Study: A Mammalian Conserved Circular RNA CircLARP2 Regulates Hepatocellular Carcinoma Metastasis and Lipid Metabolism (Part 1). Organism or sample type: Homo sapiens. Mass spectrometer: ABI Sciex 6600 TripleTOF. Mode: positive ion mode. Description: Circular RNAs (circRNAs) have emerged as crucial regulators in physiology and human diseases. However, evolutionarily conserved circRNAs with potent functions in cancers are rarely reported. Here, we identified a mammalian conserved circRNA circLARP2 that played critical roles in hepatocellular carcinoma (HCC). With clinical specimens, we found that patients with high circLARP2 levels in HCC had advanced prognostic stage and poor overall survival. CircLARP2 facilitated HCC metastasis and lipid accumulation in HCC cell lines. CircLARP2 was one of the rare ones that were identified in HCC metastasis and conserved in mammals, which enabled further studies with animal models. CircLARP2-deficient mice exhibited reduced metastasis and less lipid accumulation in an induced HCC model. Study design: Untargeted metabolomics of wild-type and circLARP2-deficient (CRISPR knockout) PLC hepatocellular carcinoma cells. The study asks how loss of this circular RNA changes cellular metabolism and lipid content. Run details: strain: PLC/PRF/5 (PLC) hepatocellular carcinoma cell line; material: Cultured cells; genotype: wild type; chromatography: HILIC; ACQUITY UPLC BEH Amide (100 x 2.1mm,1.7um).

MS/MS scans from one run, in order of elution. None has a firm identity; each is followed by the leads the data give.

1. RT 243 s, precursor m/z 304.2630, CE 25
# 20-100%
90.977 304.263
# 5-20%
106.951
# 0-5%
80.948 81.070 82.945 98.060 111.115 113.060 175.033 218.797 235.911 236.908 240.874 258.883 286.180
Best ion formula, uncertain: C20H34NO+. Another ion of the same compound would help confirm this.

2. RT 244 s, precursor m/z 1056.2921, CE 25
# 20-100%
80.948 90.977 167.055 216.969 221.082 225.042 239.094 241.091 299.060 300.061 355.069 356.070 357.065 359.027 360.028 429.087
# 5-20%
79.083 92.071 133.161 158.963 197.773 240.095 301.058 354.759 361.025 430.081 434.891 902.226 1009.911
Likely siloxane background ion. (p = 0.95)

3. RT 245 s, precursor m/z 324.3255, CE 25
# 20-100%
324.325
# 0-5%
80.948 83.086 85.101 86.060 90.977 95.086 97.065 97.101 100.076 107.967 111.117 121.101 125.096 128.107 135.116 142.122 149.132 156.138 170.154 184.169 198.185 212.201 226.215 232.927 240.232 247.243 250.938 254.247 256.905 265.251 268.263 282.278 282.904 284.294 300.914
Likely formula C21H41NO ([M+H]+, ion C21H42NO+). Likely class: Fatty Acyls. (p = 0.89).
Structure candidates for C21H41NO [M+H]+, most likely first: 29% N-propyloctadec-9-enamide, CCCCCCCCC=CCCCCCCCC(=O)NCCC | 71% other
Peaks: 83.086 C6H11+ | 85.101 C6H13+ | 86.060 C4H8NO+ | 95.086 C7H11+ | 97.065 C6H9O+ | 97.101 C7H13+ | 100.076 C5H10NO+ | 111.117 C8H15+ | 121.101 C9H13+ | 125.096 C8H13O+ (C13H29N lost) | 128.107 C7H14NO+ (C14H28 lost) | 135.116 C10H15+ (C11H27NO lost) | 142.122 C8H16NO+ (C13H26 lost) | 149.132 C11H17+ (C10H25NO lost) | 156.138 C9H18NO+ (C12H24 lost) | 170.154 C10H20NO+ (C11H22 lost) | 184.169 C11H22NO+ (C10H20 lost) | 198.185 C12H24NO+ (C9H18 lost) | 212.201 C13H26NO+ (C8H16 lost) | 240.232 C15H30NO+ (C6H12 lost) | 247.243 C18H31+ (C3H11NO lost) | 254.247 C16H32NO+ (C5H10 lost) | 284.294 C18H38NO+ (C3H4 lost) | 324.325 C21H42NO+ (precursor)

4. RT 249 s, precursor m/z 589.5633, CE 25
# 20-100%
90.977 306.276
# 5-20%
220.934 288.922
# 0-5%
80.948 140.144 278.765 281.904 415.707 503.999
Ion formula C36H74N2NaO2+; adduct and structure open. Another ion of the same compound would help confirm this.

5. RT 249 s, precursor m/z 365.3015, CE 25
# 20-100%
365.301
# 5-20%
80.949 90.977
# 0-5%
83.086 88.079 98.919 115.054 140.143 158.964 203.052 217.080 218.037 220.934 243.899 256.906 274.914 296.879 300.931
By mass alone: 115.054 C9H7+, 83.086 C6H11+.

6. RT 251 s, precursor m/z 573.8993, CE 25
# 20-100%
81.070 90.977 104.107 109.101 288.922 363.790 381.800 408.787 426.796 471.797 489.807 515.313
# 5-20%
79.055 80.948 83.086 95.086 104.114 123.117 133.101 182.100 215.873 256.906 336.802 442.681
Likely inorganic or metal-containing ion. (p = 0.80)

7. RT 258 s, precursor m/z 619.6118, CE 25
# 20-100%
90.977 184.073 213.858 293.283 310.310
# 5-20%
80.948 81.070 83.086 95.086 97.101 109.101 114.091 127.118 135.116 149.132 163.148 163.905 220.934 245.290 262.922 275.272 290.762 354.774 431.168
Possibly a dimer of the ion at 310.310. By mass alone: 149.132 C11H17+, 109.101 C8H13+, 97.101 C7H13+, 95.086 C7H11+, 83.086 C6H11+, 81.070 C6H9+.

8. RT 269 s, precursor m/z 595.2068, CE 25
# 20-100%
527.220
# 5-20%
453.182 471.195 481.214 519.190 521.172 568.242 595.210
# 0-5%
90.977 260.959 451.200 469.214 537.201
Candidate ion formulas, none certain: C34H31N2O8+ (75% of fragment height). The first would be C34H30N2O8 as [M+H]+. If C34H31N2O8+: assigned ions: 521.172 C31H25N2O6+, 519.190 C32H27N2O5+, 481.214 C30H29N2O4+, 471.195 C33H27O3+, 453.182 C28H25N2O4+.

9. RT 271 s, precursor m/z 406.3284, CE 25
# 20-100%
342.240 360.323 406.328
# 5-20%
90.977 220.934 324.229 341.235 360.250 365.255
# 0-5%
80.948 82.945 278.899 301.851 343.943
Best ion formula, uncertain: C23H45NNaO3+. Another ion of the same compound would help confirm this.

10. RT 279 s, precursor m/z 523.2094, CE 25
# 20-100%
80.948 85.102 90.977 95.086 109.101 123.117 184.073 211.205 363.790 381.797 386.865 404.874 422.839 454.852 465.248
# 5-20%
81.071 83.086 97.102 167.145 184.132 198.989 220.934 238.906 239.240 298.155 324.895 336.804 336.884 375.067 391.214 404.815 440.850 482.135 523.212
By mass alone: 123.117 C9H15+, 109.101 C8H13+, 97.102 C7H13+, 95.086 C7H11+, 85.102 C6H13+, 83.086 C6H11+.

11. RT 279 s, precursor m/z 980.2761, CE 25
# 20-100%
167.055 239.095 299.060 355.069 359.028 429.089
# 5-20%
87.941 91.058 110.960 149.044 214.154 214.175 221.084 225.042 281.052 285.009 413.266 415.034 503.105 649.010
Likely siloxane background ion. (p = 0.95)

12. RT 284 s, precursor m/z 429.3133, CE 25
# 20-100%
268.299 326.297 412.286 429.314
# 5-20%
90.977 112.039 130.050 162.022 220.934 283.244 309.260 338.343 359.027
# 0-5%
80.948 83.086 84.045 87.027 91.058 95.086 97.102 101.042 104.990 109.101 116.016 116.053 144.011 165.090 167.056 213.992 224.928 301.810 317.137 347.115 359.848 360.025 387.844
By mass alone: 130.050 C5H8NO3+, 112.039 C5H6NO2+, 109.101 C8H13+, 95.086 C7H11+, 83.086 C6H11+. The spectrum may be mixed.

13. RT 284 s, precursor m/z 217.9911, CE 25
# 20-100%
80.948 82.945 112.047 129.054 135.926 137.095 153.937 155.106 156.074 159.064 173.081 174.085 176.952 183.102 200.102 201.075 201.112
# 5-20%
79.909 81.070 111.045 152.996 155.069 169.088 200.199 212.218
Unknown.

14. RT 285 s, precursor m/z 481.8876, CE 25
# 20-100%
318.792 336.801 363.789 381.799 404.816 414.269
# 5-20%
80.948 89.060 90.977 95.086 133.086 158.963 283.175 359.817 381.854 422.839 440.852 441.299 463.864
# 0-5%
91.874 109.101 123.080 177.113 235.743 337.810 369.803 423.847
Likely inorganic or metal-containing ion. (p = 0.80)

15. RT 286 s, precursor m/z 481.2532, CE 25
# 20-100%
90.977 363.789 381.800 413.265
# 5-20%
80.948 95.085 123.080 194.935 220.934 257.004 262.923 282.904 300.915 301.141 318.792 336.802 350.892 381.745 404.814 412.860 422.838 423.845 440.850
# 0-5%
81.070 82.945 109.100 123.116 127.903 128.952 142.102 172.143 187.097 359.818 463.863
By mass alone: 123.080 C8H11O+, 95.085 C7H11+.

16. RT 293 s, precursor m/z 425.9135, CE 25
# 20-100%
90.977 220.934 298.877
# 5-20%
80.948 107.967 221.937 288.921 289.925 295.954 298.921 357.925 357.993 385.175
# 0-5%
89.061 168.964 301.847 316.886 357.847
Likely inorganic or metal-containing ion. (p = 0.80)
